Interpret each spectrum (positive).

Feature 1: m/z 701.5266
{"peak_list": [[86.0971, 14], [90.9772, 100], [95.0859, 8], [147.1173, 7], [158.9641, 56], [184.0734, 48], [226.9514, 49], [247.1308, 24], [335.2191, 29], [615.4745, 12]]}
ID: By mass alone: 95.0859 C7H11+, 86.0971 C5H12N+. Retention time: 1446 s.

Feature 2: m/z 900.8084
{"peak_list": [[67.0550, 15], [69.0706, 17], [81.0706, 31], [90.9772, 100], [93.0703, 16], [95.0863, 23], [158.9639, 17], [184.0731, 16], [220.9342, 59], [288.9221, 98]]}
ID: By mass alone: 95.0863 C7H11+, 93.0703 C7H9+, 81.0706 C6H9+, 69.0706 C5H9+, 67.0550 C5H7+. Retention time: 1447 s.

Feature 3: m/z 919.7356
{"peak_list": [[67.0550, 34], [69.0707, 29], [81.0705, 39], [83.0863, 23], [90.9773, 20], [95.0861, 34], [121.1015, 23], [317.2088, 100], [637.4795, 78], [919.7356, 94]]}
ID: The ion is C57H100NaO7+. Class: Glycerolipids. Retention time: 1451 s.
Annotated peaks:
67.0550 C5H7+
69.0707 C5H9+
81.0705 C6H9+
83.0863 C6H11+
95.0861 C7H11+
919.7356 C57H100NaO7+ precursor

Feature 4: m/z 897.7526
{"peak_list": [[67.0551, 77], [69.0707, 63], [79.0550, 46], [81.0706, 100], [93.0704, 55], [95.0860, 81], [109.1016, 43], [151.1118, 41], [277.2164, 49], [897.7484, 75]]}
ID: By mass alone: 109.1016 C8H13+, 95.0860 C7H11+, 93.0704 C7H9+, 81.0706 C6H9+, 79.0550 C6H7+, 69.0707 C5H9+, 67.0551 C5H7+. Retention time: 1451 s.

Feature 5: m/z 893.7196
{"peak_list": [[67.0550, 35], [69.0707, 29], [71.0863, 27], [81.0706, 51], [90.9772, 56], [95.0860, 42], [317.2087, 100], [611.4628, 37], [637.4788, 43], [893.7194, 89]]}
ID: The ion is C55H98NaO7+. Class: Glycerolipids. Retention time: 1452 s.
Annotated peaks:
67.0550 C5H7+
69.0707 C5H9+
71.0863 C5H11+
81.0706 C6H9+
95.0860 C7H11+
893.7194 C55H98NaO7+ precursor

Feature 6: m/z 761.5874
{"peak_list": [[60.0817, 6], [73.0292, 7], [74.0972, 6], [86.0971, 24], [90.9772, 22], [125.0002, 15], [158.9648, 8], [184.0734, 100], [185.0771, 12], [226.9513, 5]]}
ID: Likely the lipid PC 34:1 (C42H82NO8P, [M+H]+). The selected precursor is its M+1 isotope peak. Retention time: 1453 s.

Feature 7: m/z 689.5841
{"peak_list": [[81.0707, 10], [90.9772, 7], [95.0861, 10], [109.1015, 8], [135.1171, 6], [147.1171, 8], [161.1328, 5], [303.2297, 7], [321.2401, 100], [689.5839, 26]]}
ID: Ion formula probably C45H78NaO3+. Retention time: 1455 s.

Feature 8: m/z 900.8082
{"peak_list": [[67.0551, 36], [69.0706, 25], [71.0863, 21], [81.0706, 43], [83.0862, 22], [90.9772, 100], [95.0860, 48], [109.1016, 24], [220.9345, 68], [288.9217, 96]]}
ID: By mass alone: 109.1016 C8H13+, 95.0860 C7H11+, 83.0862 C6H11+, 81.0706 C6H9+, 71.0863 C5H11+, 69.0706 C5H9+, 67.0551 C5H7+. Retention time: 1455 s.

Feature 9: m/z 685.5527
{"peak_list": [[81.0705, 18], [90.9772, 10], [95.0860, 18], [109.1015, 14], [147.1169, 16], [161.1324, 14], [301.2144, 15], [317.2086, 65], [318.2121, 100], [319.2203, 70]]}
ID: Ion formula probably C45H74NaO3+. This scan alone may not settle the call. Much of the strong signal is not assigned to this ion. Retention time: 1457 s.

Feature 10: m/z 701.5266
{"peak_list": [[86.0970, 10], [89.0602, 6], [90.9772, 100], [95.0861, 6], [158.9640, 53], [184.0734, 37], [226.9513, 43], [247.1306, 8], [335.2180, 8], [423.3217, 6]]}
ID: By mass alone: 95.0861 C7H11+, 89.0602 C4H9O2+, 86.0970 C5H12N+. Retention time: 1457 s.

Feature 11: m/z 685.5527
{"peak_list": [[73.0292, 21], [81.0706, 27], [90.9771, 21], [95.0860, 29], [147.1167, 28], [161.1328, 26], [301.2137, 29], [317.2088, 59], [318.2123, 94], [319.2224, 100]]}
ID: Ion formula probably C45H74NaO3+. This scan alone may not settle the call. Retention time: 1460 s.

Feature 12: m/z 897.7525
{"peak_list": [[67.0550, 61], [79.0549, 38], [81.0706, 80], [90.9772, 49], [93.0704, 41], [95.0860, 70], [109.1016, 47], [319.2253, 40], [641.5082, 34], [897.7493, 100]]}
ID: By mass alone: 109.1016 C8H13+, 95.0860 C7H11+, 93.0704 C7H9+, 81.0706 C6H9+, 79.0549 C6H7+, 67.0550 C5H7+. Retention time: 1461 s.

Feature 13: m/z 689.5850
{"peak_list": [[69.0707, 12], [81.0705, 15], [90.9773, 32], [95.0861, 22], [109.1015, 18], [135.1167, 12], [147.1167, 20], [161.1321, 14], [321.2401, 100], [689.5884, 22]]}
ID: Likely formula C45H78O3 ([M+Na]+, ion C45H78NaO3+). Retention time: 1462 s.
Annotated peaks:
69.0707 C5H9+
81.0705 C6H9+
95.0861 C7H11+
109.1015 C8H13+
321.2401 C18H34NaO3+
689.5884 C45H78NaO3+ precursor

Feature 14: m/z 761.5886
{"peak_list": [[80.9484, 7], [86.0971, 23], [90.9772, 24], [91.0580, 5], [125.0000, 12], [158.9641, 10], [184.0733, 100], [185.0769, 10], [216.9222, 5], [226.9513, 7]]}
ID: Likely the lipid PC 34:1 (C42H82NO8P, [M+H]+). The selected precursor is its M+1 isotope peak. Retention time: 1463 s.

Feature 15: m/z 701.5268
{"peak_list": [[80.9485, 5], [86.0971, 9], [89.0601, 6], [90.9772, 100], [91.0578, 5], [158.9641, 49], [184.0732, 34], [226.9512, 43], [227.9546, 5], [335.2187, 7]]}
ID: By mass alone: 89.0601 C4H9O2+, 86.0971 C5H12N+. Retention time: 1463 s.

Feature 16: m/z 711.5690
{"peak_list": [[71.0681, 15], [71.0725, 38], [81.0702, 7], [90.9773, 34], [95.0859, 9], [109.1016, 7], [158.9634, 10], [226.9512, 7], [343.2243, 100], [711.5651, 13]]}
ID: By mass alone: 109.1016 C8H13+, 95.0859 C7H11+, 81.0702 C6H9+. Retention time: 1465 s.

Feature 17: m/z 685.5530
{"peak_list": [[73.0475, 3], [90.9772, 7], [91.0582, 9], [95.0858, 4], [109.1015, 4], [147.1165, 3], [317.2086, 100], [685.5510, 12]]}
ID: Ion formula probably C45H74NaO3+. Retention time: 1468 s.

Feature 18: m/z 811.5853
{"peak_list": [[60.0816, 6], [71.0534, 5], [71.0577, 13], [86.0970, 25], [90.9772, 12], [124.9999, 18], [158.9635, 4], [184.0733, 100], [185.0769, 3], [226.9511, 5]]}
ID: By mass alone: 86.0970 C5H12N+, 60.0816 C3H10N+. Retention time: 1469 s.

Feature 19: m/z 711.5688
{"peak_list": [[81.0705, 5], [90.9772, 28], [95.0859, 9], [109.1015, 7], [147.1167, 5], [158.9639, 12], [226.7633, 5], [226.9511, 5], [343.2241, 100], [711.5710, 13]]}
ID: By mass alone: 109.1015 C8H13+, 95.0859 C7H11+. Retention time: 1470 s.

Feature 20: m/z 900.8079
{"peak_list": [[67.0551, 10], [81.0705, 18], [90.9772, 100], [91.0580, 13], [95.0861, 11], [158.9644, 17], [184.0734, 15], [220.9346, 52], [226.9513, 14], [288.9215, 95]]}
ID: By mass alone: 95.0861 C7H11+, 81.0705 C6H9+, 67.0551 C5H7+. Retention time: 1470 s.

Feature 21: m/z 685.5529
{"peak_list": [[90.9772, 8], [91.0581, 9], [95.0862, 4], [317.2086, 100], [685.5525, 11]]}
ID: Ion formula probably C45H74NaO3+. Retention time: 1472 s.

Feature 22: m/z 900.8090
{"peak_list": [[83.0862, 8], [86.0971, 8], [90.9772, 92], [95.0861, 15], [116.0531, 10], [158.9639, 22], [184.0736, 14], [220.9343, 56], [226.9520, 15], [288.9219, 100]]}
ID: By mass alone: 95.0861 C7H11+, 86.0971 C5H12N+, 83.0862 C6H11+. Retention time: 1474 s.

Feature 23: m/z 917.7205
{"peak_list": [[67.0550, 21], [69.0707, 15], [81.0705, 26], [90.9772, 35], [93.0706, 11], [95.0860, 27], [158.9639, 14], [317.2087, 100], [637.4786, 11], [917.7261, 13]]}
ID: By mass alone: 95.0860 C7H11+, 93.0706 C7H9+, 81.0705 C6H9+, 69.0707 C5H9+, 67.0550 C5H7+. Retention time: 1479 s.

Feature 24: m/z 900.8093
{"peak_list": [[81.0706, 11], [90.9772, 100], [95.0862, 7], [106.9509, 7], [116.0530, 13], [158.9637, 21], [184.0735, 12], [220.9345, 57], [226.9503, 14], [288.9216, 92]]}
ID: By mass alone: 95.0862 C7H11+, 81.0706 C6H9+. Retention time: 1480 s.

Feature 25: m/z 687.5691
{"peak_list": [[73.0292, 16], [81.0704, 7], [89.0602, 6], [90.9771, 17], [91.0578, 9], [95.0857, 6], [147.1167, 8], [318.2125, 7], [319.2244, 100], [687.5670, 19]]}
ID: The ion is C45H76NaO3+. Retention time: 1481 s.

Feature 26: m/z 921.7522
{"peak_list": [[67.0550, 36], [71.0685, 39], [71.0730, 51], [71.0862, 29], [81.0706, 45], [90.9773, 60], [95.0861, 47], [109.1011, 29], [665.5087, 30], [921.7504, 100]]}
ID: By mass alone: 109.1011 C8H13+, 95.0861 C7H11+, 81.0706 C6H9+, 71.0862 C5H11+, 67.0550 C5H7+. Retention time: 1481 s.

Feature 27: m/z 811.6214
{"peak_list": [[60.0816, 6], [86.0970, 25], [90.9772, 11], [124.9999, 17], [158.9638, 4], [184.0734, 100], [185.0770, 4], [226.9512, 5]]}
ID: By mass alone: 86.0970 C5H12N+, 60.0816 C3H10N+. Retention time: 1482 s.

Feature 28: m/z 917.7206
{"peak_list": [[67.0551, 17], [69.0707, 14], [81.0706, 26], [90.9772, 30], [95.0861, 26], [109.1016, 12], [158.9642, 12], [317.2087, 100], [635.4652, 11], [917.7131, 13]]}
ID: By mass alone: 109.1016 C8H13+, 95.0861 C7H11+, 81.0706 C6H9+, 69.0707 C5H9+, 67.0551 C5H7+. Retention time: 1483 s.

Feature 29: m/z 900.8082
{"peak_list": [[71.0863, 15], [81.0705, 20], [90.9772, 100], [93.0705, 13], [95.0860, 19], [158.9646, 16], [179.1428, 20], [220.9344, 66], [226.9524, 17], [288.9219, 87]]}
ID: By mass alone: 95.0860 C7H11+, 93.0705 C7H9+, 81.0705 C6H9+, 71.0863 C5H11+. Retention time: 1485 s.

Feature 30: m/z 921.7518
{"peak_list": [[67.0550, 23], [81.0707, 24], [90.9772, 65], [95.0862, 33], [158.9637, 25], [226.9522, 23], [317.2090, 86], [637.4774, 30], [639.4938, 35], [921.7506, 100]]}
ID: By mass alone: 95.0862 C7H11+, 81.0707 C6H9+, 67.0550 C5H7+. Retention time: 1491 s.

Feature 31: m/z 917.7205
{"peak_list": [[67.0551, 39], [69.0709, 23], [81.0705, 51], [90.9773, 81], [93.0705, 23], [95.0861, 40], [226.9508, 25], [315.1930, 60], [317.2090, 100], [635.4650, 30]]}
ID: By mass alone: 95.0861 C7H11+, 93.0705 C7H9+, 81.0705 C6H9+, 67.0551 C5H7+. Retention time: 1491 s.

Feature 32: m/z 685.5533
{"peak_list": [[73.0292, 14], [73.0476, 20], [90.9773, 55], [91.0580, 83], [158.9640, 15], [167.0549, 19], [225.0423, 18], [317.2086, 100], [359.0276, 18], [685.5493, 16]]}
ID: Likely formula C45H74O3 ([M+Na]+, ion C45H74NaO3+). Retention time: 1497 s.

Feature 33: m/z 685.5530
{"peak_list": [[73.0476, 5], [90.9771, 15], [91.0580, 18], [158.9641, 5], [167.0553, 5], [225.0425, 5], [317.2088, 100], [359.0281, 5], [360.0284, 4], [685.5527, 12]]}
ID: Likely formula C45H74O3 ([M+Na]+, ion C45H74NaO3+). Retention time: 1503 s.

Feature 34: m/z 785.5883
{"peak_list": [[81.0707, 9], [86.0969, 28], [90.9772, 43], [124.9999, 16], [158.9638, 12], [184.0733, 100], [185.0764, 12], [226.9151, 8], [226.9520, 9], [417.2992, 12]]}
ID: By mass alone: 86.0969 C5H12N+, 81.0707 C6H9+. Retention time: 1505 s.

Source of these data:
Organism listed for the study: Homo sapiens
MS platform: Q Exactive Plus
Data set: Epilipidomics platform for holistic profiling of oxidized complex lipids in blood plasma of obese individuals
